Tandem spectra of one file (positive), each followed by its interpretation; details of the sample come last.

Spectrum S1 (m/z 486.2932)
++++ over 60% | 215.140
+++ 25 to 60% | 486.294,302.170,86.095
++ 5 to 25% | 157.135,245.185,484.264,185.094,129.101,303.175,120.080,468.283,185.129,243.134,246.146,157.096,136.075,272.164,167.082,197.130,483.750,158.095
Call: Small ions: 136.075 C8H10NO+, 120.080 C8H10N+. Retention time: 2.4 min.

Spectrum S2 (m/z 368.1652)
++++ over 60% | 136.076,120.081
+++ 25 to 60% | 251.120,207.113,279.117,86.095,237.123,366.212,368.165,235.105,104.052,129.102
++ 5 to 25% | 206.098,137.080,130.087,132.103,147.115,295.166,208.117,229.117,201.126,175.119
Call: Small ions: 136.076 C8H10NO+, 120.081 C8H10N+. Often a marker: 136.076 (tyrosine immonium), 120.081 (phenylalanine immonium); isomers are possible. Retention time: 2.4 min.

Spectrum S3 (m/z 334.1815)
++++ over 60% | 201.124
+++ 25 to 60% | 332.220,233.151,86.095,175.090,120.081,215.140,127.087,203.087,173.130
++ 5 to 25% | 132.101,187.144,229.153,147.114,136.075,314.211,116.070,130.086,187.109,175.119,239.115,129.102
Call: Small ions: 130.086 C6H12NO2+, 129.102 C6H13N2O+, 127.087 C6H11N2O+, 120.081 C8H10N+, 116.070 C5H10NO2+. Often a marker: 120.081 (phenylalanine immonium); isomers are possible. Retention time: 2.4 min.

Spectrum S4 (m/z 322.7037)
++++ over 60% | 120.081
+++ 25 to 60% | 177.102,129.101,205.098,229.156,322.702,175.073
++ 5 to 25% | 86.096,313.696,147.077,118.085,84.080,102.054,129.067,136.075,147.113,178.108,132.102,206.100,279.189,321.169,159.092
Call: Small ions: 120.081 C8H10N+, 118.085 C5H12NO2+, 102.054 C4H8NO2+, 86.096 C5H12N+, 84.080 C5H10N+. Often a marker: 120.081 (phenylalanine immonium), 86.096 (leucine or isoleucine immonium); isomers are possible. Retention time: 2.4 min.

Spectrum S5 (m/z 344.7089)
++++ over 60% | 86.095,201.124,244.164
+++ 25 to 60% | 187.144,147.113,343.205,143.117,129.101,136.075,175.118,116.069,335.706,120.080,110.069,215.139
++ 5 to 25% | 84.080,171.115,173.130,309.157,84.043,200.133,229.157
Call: Small ions: 143.117 C7H15N2O+, 136.075 C8H10NO+, 120.080 C8H10N+, 84.080 C5H10N+. Often a marker: 136.075 (tyrosine immonium), 120.080 (phenylalanine immonium), 84.080 (lysine or pipecolate immonium); isomers are possible. Retention time: 2.4 min.

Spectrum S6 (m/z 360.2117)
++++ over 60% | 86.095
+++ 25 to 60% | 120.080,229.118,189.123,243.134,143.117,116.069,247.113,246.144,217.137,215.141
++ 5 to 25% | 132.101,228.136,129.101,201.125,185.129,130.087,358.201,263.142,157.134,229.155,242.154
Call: Fragments: 229.118 C10H17N2O4+, 120.080 C8H10N+. Likely formula C16H29N3O6 ([M+H]+, ion C16H30N3O6+). Retention time: 2.4 min.

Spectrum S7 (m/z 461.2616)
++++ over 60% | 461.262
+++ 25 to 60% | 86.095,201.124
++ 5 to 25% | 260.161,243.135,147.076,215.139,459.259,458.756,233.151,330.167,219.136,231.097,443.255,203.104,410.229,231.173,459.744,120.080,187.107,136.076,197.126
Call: Likely formula C20H36N4O8 ([M+H]+, ion C20H37N4O8+). This scan alone may not settle the call. Retention time: 2.4 min.

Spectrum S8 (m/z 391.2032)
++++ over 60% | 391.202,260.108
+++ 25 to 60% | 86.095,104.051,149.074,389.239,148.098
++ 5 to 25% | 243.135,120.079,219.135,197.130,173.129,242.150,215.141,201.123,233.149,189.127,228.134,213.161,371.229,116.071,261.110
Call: Likely formula C16H30N4O5S ([M+H]+, ion C16H31N4O5S+). Retention time: 2.5 min.
Candidates for C16H30N4O5S [M+H]+, with the chance of each: Met-Gln-Leu, CSCCC(N)C(=O)NC(CCC(N)=O)C(=O)NC(CC(C)C)C(=O)O 6%; Met-Gln-Ile, CCC(C)C(NC(=O)C(CCC(N)=O)NC(=O)C(N)CCSC)C(=O)O 5%; other 89%

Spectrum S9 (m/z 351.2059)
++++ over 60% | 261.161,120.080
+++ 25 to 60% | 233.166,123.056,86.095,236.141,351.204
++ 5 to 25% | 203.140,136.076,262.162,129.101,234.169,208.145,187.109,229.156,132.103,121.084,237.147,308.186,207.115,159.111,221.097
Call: Small ions: 136.076 C8H10NO+, 120.080 C8H10N+. Often a marker: 136.076 (tyrosine immonium), 120.080 (phenylalanine immonium); isomers are possible. Retention time: 2.5 min.

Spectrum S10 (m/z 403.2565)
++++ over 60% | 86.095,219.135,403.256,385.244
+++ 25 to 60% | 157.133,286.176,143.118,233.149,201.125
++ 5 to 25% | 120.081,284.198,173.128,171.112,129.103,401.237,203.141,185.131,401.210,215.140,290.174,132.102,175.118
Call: Likely formula C18H34N4O6 ([M+H]+, ion C18H35N4O6+). Retention time: 2.5 min.

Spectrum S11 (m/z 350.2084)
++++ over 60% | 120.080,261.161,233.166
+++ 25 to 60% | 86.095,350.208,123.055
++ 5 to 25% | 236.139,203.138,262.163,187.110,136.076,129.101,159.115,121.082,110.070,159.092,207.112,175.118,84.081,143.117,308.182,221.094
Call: Main product ions: 123.055 C6H7N2O+, 120.080 C8H10N+. Likely formula C18H27N3O4 ([M+H]+, ion C18H28N3O4+). Retention time: 2.5 min.
Candidates for C18H27N3O4 [M+H]+, with the chance of each: Phe-Leu-Ala, CC(C)CC(NC(=O)C(N)Cc1ccccc1)C(=O)NC(C)C(=O)O 13%; Phe-Ile-Ala, CCC(C)C(NC(=O)C(N)Cc1ccccc1)C(=O)NC(C)C(=O)O 12%; Leu-Phe-Ala, CC(C)CC(N)C(=O)NC(Cc1ccccc1)C(=O)NC(C)C(=O)O 9%; COC(=O)CNC(=O)C(CC(C)C)NC(=O)C(N)Cc1ccccc1 (in silico) 3%; other 63%

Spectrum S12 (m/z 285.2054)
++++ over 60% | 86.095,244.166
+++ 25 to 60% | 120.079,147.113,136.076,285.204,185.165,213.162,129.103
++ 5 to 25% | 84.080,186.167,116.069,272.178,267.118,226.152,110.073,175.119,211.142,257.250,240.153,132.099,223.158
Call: Small ions: 84.080 C5H10N+. Often a marker: 84.080 (lysine or pipecolate immonium); isomers are possible. Retention time: 2.5 min.

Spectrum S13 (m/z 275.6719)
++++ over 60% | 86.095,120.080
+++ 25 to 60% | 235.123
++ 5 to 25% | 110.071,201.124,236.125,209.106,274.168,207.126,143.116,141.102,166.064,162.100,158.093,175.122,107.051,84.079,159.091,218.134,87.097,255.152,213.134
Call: Not annotated. Retention time: 2.5 min.

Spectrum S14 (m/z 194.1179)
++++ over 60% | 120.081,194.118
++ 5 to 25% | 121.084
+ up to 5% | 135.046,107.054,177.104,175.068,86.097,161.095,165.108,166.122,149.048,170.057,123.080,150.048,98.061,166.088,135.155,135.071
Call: Likely formula C11H15NO2 ([M+H]+, ion C11H16NO2+). This scan alone may not settle the call. Retention time: 2.5 min.
Candidates for C11H15NO2 [M+H]+, with the chance of each: Ethyl L-phenylalanate, CCOC(=O)C(N)Cc1ccccc1 13%; COCCc1ccc(NC(C)=O)cc1 (in silico) 3%; ethyl 2,3,4,5-tetrahydro-1H-indole-2-carboxylate, CCOC(=O)C1CC2=C(C=CCC2)N1 3%; other 81%

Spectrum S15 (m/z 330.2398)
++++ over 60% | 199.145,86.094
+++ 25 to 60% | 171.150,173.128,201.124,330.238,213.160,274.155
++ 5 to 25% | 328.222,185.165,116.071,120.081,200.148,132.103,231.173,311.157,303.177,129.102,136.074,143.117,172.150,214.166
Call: Composition C16H32N3O4+; not identified further. This scan alone may not settle the call. Retention time: 2.5 min.

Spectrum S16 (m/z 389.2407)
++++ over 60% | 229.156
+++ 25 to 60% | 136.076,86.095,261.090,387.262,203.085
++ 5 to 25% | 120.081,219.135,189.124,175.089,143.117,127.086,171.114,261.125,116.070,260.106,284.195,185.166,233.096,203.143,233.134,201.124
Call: Likely formula C17H32N4O6 ([M+H]+, ion C17H33N4O6+). This scan alone may not settle the call. Retention time: 2.5 min.

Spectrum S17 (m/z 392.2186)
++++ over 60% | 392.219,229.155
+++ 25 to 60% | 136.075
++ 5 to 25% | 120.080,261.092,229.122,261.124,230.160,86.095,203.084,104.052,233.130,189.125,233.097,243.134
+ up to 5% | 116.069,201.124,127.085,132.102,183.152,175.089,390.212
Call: Fragments: 136.075 C8H10NO+, 120.080 C8H10N+. Ion formula probably C20H30N3O5+. Retention time: 2.5 min.

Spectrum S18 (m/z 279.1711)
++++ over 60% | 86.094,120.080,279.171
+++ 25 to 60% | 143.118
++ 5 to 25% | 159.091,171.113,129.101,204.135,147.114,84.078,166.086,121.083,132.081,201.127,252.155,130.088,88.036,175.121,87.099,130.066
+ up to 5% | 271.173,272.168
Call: Small ions: 159.091 C10H11N2+, 143.118 C7H15N2O+, 132.081 C9H10N+, 120.080 C8H10N+. Often a marker: 159.091 (tryptophan immonium), 120.080 (phenylalanine immonium); isomers are possible. Retention time: 2.5 min.

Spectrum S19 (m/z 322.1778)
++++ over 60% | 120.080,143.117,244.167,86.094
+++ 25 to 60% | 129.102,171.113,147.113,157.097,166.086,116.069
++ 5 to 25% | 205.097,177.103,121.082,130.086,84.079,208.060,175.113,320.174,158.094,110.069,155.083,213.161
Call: Small ions: 166.086 C9H12NO2+, 157.097 C7H13N2O2+, 147.113 C6H15N2O2+, 143.117 C7H15N2O+, 129.102 C6H13N2O+, 120.080 C8H10N+. Often a marker: 120.080 (phenylalanine immonium); isomers are possible. Retention time: 2.5 min.

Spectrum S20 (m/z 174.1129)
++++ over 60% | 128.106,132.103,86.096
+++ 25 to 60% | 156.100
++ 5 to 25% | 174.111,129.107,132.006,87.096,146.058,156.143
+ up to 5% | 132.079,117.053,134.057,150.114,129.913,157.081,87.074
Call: Likely formula C8H15NO3 ([M+H]+, ion C8H16NO3+). Likely class: Carboxylic acids and derivatives. This scan alone may not settle the call. Retention time: 2.5 min.
Candidates for C8H15NO3 [M+H]+, with the chance of each: N-acetyl-l-leucine, CC(=O)NC(CC(C)C)C(=O)O 46%; N-Acetyl-allo-isoleucine, CCC(C)C(NC(C)=O)C(=O)O 9%; N-acetyl-d-norleucine, CCCCC(NC(C)=O)C(=O)O 3%; other 42%

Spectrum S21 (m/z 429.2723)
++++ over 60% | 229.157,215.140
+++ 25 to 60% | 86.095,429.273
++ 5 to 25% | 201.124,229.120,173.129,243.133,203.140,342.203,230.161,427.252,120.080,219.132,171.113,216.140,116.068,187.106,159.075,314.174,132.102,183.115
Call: Ion formula probably C20H37N4O6+. This scan alone may not settle the call. Retention time: 2.5 min.

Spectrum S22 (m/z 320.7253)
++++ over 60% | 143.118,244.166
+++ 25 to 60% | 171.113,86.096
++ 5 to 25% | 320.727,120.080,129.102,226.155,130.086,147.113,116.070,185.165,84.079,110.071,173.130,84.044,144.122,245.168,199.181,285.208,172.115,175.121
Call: Small ions: 120.080 C8H10N+, 116.070 C5H10NO2+, 110.071 C5H8N3+, 86.096 C5H12N+, 84.044 C4H6NO+. Often a marker: 120.080 (phenylalanine immonium), 86.096 (leucine or isoleucine immonium); isomers are possible. Retention time: 2.6 min.

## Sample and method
Sample origin: Mus musculus
Mass spectrometer: maXis
Preparation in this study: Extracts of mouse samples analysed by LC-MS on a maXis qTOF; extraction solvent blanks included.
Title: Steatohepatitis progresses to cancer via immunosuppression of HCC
